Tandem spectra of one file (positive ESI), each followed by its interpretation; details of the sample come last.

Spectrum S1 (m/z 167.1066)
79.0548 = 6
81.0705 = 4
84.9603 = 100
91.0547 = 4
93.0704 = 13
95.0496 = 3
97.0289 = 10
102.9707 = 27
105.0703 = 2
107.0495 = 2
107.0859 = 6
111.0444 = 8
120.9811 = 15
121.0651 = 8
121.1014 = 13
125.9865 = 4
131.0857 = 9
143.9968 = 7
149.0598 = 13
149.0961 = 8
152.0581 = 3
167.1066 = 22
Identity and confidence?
C10H15O2+; most likely C10H14O2 as [M+H]+. No structure assigned. Some main peaks are unassigned, so the spectrum may be mixed. Eluted at 7.6 min.

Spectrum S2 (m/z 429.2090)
81.0705 = 11 C6H9+
87.0446 = 28 C4H7O2+
91.0549 = 11 C7H7+
93.0705 = 11 C7H9+
105.0701 = 10 C8H9+
107.0860 = 10 C8H11+
119.0857 = 11 C9H11+
131.0858 = 12 C10H11+
133.1015 = 17 C10H13+
143.0856 = 11 C11H11+
157.1014 = 13 C12H13+
171.1169 = 28 C13H15+
219.1198 = 26 C14H19S+
235.1483 = 21 C18H19+
267.1202 = 12 C18H19S+
269.0992 = 14 C17H17OS+
279.1382 = 15 C19H19O2+
280.1465 = 11 C19H20O2+•
295.1694 = 13 C20H23O2+
309.1308 = 10 C20H21OS+
327.1414 = 22 C20H23O2S+
342.1648 = 100 C21H26O2S+•
Identity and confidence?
Ion formula probably C25H33O4S+. Estimated probability 0.65. Eluted at 7.8 min.

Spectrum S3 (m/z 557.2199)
127.0367 = 1
195.0627 = 30 C8H12NaO4+
213.0732 = 14 C8H14NaO5+
281.0994 = 46 C12H18NaO6+
299.1099 = 21 C12H20NaO7+
367.1361 = 24 C16H24NaO8+
385.1467 = 14 C16H26NaO9+
453.1729 = 11 C20H30NaO10+
471.1837 = 9 C20H32NaO11+ (C4H6O2 lost)
557.2204 = 100 C24H38NaO13+ (precursor)
Best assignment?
[M+Na]+ of C24H38O13, probably CC(O)CC(=O)OC(C)CC(=O)OC(C)CC(=O)OC(C)CC(=O)OC(C)CC(=O)OC(C)CC(=O)O. Class: Carboxylic acids and derivatives. Estimated probability 0.79. Eluted at 8.0 min.
Possible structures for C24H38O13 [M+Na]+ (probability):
- CC(O)CC(=O)OC(C)CC(=O)OC(C)CC(=O)OC(C)CC(=O)OC(C)CC(=O)OC(C)CC(=O)O (0.79)
- none of these (0.21)

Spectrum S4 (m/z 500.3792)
79.0550 = 5 C6H7+
81.0705 = 8 C6H9+
91.0547 = 5 C7H7+
93.0704 = 5 C7H9+
95.0498 = 5 C6H7O+
95.0860 = 6 C7H11+
99.0808 = 4 C6H11O+
105.0702 = 5 C8H9+
107.0859 = 5 C8H11+
109.0654 = 5 C7H9O+
115.0757 = 13 C6H11O2+
117.0913 = 100 C6H13O2+
119.0858 = 6 C9H11+
121.0650 = 5 C8H9O+
121.1017 = 4 C9H13+
126.0221 = 7
175.1331 = 45 C9H19O3+
201.1639 = 4 C15H21+
233.1745 = 17 C12H25O4+
251.1855 = 5 C12H27O5+
464.2845 = 15
483.3528 = 8 C24H51O9+ (NH3 lost)
Annotation?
Likely PPG (8), CC(O)COC(C)COC(C)COC(C)COC(C)COC(C)COC(C)COC(C)CO or a close isomer (C24H50O9, [M+NH4]+). Class: Organooxygen compounds. Estimated probability 0.81. Eluted at 7.7 min.
Possible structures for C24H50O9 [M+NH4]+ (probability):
- PPG (8), CC(O)COC(C)COC(C)COC(C)COC(C)COC(C)COC(C)COC(C)CO (0.21)
- none of these (0.79)

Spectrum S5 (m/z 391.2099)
79.0549 = 7 C6H7+
81.0705 = 5 C6H9+
83.0497 = 14 C5H7O+
87.0445 = 5 C4H7O2+
91.0548 = 6 C7H7+
93.0703 = 6 C7H9+
95.0496 = 5 C6H7O+
95.0861 = 4 C7H11+
101.0601 = 10 C5H9O2+
105.0703 = 6 C8H9+
107.0495 = 4
107.0858 = 5 C8H11+
109.0651 = 7 C7H9O+
117.0702 = 4 C9H9+
119.0857 = 5 C9H11+
131.0856 = 5 C10H11+
133.1013 = 5 C10H13+
147.0805 = 4
149.0234 = 100 C8H5O3+
167.0339 = 7 C8H7O4+
373.2010 = 5 C22H29O5+ (H2O lost)
391.2106 = 56 C22H31O6+ (precursor)
Best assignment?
C22H31O6+; most likely C22H30O6 as [M+H]+. No structure assigned. Estimated probability 0.88. Eluted at 7.4 min.

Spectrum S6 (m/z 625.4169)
85.0891 = 3
86.0971 = 4
88.0763 = 4
100.1125 = 100 C6H14N+
146.1176 = 17 C7H16NO2+
170.1176 = 14 C9H16NO2+
182.1542 = 4 C11H20NO+
210.1122 = 5 C11H16NO3+
271.1650 = 6 C13H23N2O4+
285.1799 = 5
355.2602 = 2
625.4179 = 19 C32H57N4O8+ (precursor)
Which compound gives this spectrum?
Ion formula probably C32H57N4O8+. Estimated probability 0.72. Eluted at 8.0 min.

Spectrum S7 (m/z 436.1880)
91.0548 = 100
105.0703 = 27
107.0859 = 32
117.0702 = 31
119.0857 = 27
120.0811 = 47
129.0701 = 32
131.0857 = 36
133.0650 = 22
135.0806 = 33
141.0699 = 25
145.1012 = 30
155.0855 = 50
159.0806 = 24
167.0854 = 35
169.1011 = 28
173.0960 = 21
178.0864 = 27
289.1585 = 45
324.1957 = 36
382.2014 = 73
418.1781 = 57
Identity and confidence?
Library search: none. No formula scored well. Neutral losses: H2O to 418.1781. Small ions: 169.1011 C13H13+, 155.0855 C12H11+, 145.1012 C11H13+, 141.0699 C11H9+, 135.0806 C9H11O+, 131.0857 C10H11+, 129.0701 C10H9+, 120.0811 C8H10N+, 119.0857 C9H11+, 117.0702 C9H9+, 107.0859 C8H11+, 105.0703 C8H9+, 91.0548 C7H7+. Often a marker: 120.0811 (phenylalanine immonium), 91.0548 (benzyl or tropylium); isomers are possible. Eluted at 8.0 min.

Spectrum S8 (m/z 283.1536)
81.0705 = 3
83.0497 = 4
83.0861 = 18 C6H11+
85.0289 = 22 C4H5O2+
97.0288 = 3
99.0445 = 3
107.0859 = 52 C8H11+
121.1014 = 6 C9H13+
125.0962 = 100 C8H13O+
139.0753 = 17 C8H11O2+
139.1117 = 10 C9H15O+
141.0546 = 26 C7H9O3+
145.1011 = 14 C11H13+
148.0757 = 3
149.0597 = 28 C9H9O2+
163.1117 = 3
165.0910 = 7 C10H13O2+
181.1222 = 44 C11H17O2+
187.1117 = 10 C13H15O+ (C2H8O4 lost)
205.1223 = 23 C13H17O2+ (C2H6O3 lost)
223.1327 = 76 C13H19O3+ (C2H4O2 lost)
283.1548 = 3 C15H23O5+ (precursor)
What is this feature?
C15H23O5+; most likely C15H22O5 as [M+H]+. No structure assigned. Estimated probability 0.89. Eluted at 7.8 min.

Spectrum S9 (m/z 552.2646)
87.0446 = 43 C4H7O2+
105.0550 = 8 C4H9O3+
155.0702 = 100 C8H11O3+
173.0809 = 23 C8H13O4+
191.0913 = 13 C8H15O5+
241.1069 = 11 C12H17O5+
259.1175 = 29 C12H19O6+
277.1280 = 10 C12H21O7+
345.1543 = 12 C16H25O8+
363.1649 = 7 C16H27O9+
431.1908 = 2
Which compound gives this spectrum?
[M+NH4]+ of C24H38O13, probably CC(O)CC(=O)OC(C)CC(=O)OC(C)CC(=O)OC(C)CC(=O)OC(C)CC(=O)OC(C)CC(=O)O. Estimated probability 0.76. Eluted at 8.0 min.
Possible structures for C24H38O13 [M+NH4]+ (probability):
- CC(O)CC(=O)OC(C)CC(=O)OC(C)CC(=O)OC(C)CC(=O)OC(C)CC(=O)OC(C)CC(=O)O (0.76)
- none of these (0.24)

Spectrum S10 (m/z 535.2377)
81.0705 = 34 C6H9+
87.0446 = 69 C4H7O2+
93.0703 = 14 C7H9+
95.0496 = 10 C6H7O+
95.0859 = 20 C7H11+
105.0552 = 10 C4H9O3+
105.0704 = 10 C8H9+
107.0859 = 13 C8H11+
109.0653 = 13 C7H9O+
109.1014 = 17 C8H13+
121.0652 = 10 C8H9O+
121.1011 = 10 C9H13+
123.0808 = 10 C8H11O+
123.1170 = 33 C9H15+
133.1014 = 11 C10H13+
141.1274 = 11 C9H17O+
145.1011 = 11 C11H13+
155.0704 = 100 C8H11O3+
173.0809 = 26 C8H13O4+
191.0914 = 15 C8H15O5+
241.1068 = 9 C12H17O5+
259.1169 = 21
Best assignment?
[M+H]+ of C24H38O13, probably CC(O)CC(=O)OC(C)CC(=O)OC(C)CC(=O)OC(C)CC(=O)OC(C)CC(=O)OC(C)CC(=O)O. Class: Carboxylic acids and derivatives. Estimated probability 0.71. Eluted at 8.0 min.
Possible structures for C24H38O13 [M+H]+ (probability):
- CC(O)CC(=O)OC(C)CC(=O)OC(C)CC(=O)OC(C)CC(=O)OC(C)CC(=O)OC(C)CC(=O)O (0.71)
- none of these (0.29)

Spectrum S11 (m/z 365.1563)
106.9987 = 7 C3H7S2+
112.0760 = 3
113.0599 = 2
118.0324 = 3
124.0759 = 3
142.0863 = 7 C7H12NO2+
145.0430 = 14 C5H9N2OS+
157.0430 = 19 C6H9N2OS+
173.0379 = 7
178.0354 = 4 C6H12NOS2+
184.0969 = 8 C9H14NO3+
195.0623 = 2
205.0463 = 5 C7H13N2OS2+
235.0932 = 22 C9H19N2OS2+
275.0880 = 5 C11H19N2O2S2+ (C4H10O2 lost)
307.1143 = 100 C12H23N2O3S2+ (C3H6O lost)
347.1458 = 10 C15H27N2O3S2+ (H2O lost)
365.1542 = 4 C15H29N2O4S2+ (precursor)
What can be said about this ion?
Ion formula probably C15H29N2O4S2+. Estimated probability 0.59. Eluted at 7.6 min.

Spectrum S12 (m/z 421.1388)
79.0548 = 7 C6H7+
81.0704 = 9 C6H9+
91.0547 = 7 C7H7+
93.0705 = 8 C7H9+
95.0496 = 7 C6H7O+
95.0860 = 7 C7H11+
105.0702 = 10 C8H9+
107.0491 = 5 C7H7O+
107.0858 = 8 C8H11+
109.0650 = 8 C7H9O+
117.0701 = 6 C9H9+
119.0857 = 9 C9H11+
131.0857 = 7 C10H11+
133.1011 = 6 C10H13+
137.0961 = 12 C9H13O+
145.1010 = 5 C11H13+
173.0569 = 6 C9H10NaO2+
285.1451 = 6
302.1122 = 21 C15H19NaO5+•
343.1517 = 21 C18H24NaO5+ (C2H3ClO lost)
385.1618 = 100 C20H26NaO6+ (HCl lost)
421.1378 = 99 C20H27ClNaO6+ (precursor)
Which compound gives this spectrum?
C20H27ClNaO6+; most likely C20H27ClO6 as [M+Na]+. No structure assigned. Estimated probability 0.86. Eluted at 7.6 min.

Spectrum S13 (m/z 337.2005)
81.0705 = 13 C6H9+
91.0548 = 9 C7H7+
93.0704 = 11 C7H9+
95.0497 = 9 C6H7O+
95.0860 = 9 C7H11+
97.0289 = 25 C5H5O2+
105.0702 = 10 C8H9+
107.0859 = 11 C8H11+
109.0650 = 10 C7H9O+
109.1016 = 10 C8H13+
119.0858 = 14 C9H11+
121.1015 = 9 C9H13+
123.0807 = 15 C8H11O+
133.1013 = 12 C10H13+
145.1012 = 12 C11H13+
151.0754 = 38 C9H11O2+
175.1117 = 11 C12H15O+
189.1276 = 17 C13H17O+
207.1380 = 17 C13H19O2+
235.1328 = 88 C14H19O3+
319.2265 = 100
337.2003 = 94 C19H29O5+ (precursor)
Which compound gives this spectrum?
Composition C19H29O5+; not identified further. Estimated probability 0.98. Eluted at 7.8 min.

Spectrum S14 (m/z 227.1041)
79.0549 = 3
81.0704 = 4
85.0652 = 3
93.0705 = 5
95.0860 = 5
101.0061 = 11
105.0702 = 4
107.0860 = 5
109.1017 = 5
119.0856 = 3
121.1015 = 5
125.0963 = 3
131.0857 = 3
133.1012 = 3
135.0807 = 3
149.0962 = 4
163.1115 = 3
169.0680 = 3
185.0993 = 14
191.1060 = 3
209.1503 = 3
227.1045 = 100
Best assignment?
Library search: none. No formula scored well. Small ions: 163.1115 C11H15O+, 149.0962 C10H13O+, 135.0807 C9H11O+, 133.1012 C10H13+, 131.0857 C10H11+, 125.0963 C8H13O+, 121.1015 C9H13+, 119.0856 C9H11+, 109.1017 C8H13+, 107.0860 C8H11+, 105.0702 C8H9+, 95.0860 C7H11+, 93.0705 C7H9+, 85.0652 C5H9O+, 81.0704 C6H9+. Eluted at 7.7 min.

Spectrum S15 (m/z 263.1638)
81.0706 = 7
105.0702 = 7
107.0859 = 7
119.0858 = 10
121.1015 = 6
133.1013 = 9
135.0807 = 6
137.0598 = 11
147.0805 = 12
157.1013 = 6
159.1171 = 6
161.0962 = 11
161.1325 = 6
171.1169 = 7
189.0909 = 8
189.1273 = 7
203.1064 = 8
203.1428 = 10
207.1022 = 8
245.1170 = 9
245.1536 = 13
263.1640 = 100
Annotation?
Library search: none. No formula scored well. Neutral losses: H2O to 245.1536, C4H8 to 207.1022, C2H4O2 to 203.1428. Small ions: 171.1169 C13H15+, 161.1325 C12H17+, 159.1171 C12H15+, 157.1013 C12H13+, 135.0807 C9H11O+, 133.1013 C10H13+, 121.1015 C9H13+, 119.0858 C9H11+, 107.0859 C8H11+, 105.0702 C8H9+, 81.0706 C6H9+. Eluted at 8.1 min.

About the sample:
Source given for the study: environmental samples
Mass spectrometer: Q Exactive
Material: seawater dissolved organic matter
Method: DDA acquisition, positive mode
Study: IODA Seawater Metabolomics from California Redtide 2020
